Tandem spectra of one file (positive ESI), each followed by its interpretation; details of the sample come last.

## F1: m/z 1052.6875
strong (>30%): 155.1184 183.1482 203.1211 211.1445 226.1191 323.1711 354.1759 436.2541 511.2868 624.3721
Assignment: Fragments with one fitting formula: 155.1184 C8H15N2O+. Elutes at 5.2 min.

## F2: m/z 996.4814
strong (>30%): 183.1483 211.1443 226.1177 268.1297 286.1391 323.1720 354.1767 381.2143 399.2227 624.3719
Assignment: No confident match or formula. Elutes at 5.3 min.

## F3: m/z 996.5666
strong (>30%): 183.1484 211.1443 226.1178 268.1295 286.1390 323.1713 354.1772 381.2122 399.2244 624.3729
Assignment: Unknown. Elutes at 5.3 min.

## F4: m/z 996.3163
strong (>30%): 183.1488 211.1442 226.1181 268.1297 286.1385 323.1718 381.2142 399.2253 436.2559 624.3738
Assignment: Unknown. Elutes at 5.3 min.

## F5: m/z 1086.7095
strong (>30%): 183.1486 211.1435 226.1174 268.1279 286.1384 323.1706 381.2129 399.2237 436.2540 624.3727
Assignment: Unassigned. Elutes at 5.3 min.

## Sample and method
Organism or sample type: Homo sapiens
Acquired on: maXis
Study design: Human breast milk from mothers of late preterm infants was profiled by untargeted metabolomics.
Preparation in this study: Milk extracted with ethanol; C18 reversed-phase UPLC on a Bruker maXis Impact, positive mode LC-MS/MS.
Extract: ethanol
Method: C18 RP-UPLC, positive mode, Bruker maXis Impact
Clinical group: healthy
Material: breast milk
